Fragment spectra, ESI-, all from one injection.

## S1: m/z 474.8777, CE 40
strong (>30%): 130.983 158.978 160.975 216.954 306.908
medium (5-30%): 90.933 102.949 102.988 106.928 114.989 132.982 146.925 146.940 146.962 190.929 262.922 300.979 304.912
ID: Likely inorganic or metal-containing ion. Confidence 0.65. The spectrum may be mixed. Elutes at 1.2 min.

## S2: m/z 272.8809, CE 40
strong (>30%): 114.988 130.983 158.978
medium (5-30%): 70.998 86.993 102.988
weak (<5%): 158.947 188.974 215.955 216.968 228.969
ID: Likely inorganic or metal-containing ion. Confidence 0.80. The spectrum may be mixed. Elutes at 1.2 min.

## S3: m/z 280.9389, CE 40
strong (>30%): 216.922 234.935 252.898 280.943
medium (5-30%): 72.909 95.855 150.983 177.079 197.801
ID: Likely inorganic or metal-containing ion. Confidence 0.80. The spectrum may be mixed. Elutes at 0.8 min.

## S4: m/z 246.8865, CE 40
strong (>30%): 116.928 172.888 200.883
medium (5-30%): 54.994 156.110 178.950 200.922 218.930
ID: Likely inorganic or metal-containing ion. Confidence 0.80. The spectrum may be mixed. Elutes at 0.9 min.

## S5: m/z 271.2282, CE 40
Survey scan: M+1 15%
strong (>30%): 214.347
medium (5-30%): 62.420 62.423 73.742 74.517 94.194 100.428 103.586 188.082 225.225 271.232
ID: Ion formula probably C16H31O3-. This scan alone may not settle the call. Much of the strong signal is not assigned to this ion. Elutes at 0.8 min.

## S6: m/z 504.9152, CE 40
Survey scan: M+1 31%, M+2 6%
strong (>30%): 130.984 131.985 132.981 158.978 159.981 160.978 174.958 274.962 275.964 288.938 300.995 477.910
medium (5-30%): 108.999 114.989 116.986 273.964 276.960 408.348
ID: Likely inorganic or metal-containing ion. Confidence 0.80. Elutes at 1.2 min.

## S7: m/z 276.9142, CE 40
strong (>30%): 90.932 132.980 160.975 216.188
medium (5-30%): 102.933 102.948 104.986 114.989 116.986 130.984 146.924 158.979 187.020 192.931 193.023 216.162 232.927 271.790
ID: Likely inorganic or metal-containing ion. Confidence 0.65. The spectrum may be mixed. Elutes at 1.2 min.

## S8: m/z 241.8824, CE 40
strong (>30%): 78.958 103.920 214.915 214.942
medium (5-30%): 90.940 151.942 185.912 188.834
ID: Likely inorganic or metal-containing ion. Confidence 0.65. The spectrum may be mixed. Elutes at 0.9 min.

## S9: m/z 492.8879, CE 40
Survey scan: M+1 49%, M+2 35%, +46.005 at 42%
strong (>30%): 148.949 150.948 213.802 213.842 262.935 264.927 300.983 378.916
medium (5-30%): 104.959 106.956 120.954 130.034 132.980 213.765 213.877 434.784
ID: Likely inorganic or metal-containing ion. Confidence 0.65. Elutes at 1.2 min.

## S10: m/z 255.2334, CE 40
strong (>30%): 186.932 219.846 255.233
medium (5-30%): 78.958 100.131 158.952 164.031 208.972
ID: Ion formula probably C16H31O2-. Much of the strong signal is not assigned to this ion. The spectrum may be mixed. Elutes at 0.8 min.

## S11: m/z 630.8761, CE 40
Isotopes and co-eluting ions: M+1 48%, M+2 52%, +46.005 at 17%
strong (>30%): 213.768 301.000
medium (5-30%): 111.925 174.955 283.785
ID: Likely inorganic or metal-containing ion. Confidence 0.65. Elutes at 1.2 min.

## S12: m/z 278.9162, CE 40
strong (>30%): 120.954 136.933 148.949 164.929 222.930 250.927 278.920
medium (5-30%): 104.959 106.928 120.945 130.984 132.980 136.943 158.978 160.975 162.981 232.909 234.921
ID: Likely inorganic or metal-containing ion. Confidence 0.80. The spectrum may be mixed. Elutes at 1.2 min.

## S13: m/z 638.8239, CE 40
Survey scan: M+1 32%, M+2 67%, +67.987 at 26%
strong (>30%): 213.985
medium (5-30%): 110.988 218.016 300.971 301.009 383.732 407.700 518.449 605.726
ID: Likely inorganic or metal-containing ion. Confidence 0.65. Elutes at 1.2 min.

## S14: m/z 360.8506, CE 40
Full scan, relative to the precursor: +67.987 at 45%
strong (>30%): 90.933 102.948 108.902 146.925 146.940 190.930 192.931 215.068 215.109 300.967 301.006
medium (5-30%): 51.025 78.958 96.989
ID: Likely inorganic or metal-containing ion. Confidence 0.65. Elutes at 1.2 min.

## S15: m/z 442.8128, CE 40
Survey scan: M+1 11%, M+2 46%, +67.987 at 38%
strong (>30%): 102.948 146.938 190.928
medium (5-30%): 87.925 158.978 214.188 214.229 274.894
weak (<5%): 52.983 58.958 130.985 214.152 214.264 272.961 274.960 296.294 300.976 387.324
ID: Likely inorganic or metal-containing ion. Confidence 0.65. Elutes at 1.2 min.

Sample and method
Organism: Triticum aestivum
MS platform: Thermo Q Exactive HF-X Orbitrap
Extract: 80% methanol
Material: grain
Method: negative polarity, C18
Strain: Zhoumai 22
Sample: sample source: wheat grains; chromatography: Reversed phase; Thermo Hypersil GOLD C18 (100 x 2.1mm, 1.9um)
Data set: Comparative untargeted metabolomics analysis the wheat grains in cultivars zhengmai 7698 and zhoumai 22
